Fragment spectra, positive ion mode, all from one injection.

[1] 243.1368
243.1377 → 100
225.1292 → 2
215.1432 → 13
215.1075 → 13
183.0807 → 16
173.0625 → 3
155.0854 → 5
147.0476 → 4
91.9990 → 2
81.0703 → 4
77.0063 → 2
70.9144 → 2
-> Losses from the precursor: CO to 215.1432. Low-mass fragments fit 155.0854 C12H11+, 81.0703 C6H9+. No formula scored well. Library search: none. Eluted at 6.4 min.

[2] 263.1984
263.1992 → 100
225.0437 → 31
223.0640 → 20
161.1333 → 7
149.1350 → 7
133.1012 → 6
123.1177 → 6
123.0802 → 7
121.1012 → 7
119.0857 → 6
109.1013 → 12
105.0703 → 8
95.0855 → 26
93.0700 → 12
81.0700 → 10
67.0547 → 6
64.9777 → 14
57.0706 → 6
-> Ion formula C15H28NaO2+; adduct and structure open. Another ion of the same compound would help confirm this. Confidence 0.98. Eluted at 6.4 min.
Peak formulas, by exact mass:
- m/z 57.0706 C4H9+
- m/z 67.0547 C5H7+
- m/z 81.0700 C6H9+
- m/z 93.0700 C7H9+
- m/z 95.0855 C7H11+
- m/z 105.0703 C8H9+
- m/z 109.1013 C8H13+
- m/z 119.0857 C9H11+
- m/z 121.1012 C9H13+
- m/z 123.0802 C8H11O+
- m/z 123.1177 C9H15+
- m/z 133.1012 C10H13+
- m/z 161.1333 C12H17+
- m/z 263.1992 C15H28NaO2+ (precursor)

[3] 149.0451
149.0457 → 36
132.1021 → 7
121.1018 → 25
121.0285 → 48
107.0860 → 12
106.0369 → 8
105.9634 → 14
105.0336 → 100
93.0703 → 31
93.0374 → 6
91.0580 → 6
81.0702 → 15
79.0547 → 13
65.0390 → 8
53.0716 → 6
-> Low-mass fragments fit 79.0547 C6H7+. No formula scored well. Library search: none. Eluted at 6.5 min.

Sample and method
Sample origin: Rattus
Instrument: Q Exactive
Preparation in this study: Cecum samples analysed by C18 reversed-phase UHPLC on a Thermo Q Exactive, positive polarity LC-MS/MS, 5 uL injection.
Sample metadata: run type: standard; method: C18 reversed-phase UHPLC, Q Exactive, positive mode; material: standard mix
Title: SEED - Rat Cecum
Repository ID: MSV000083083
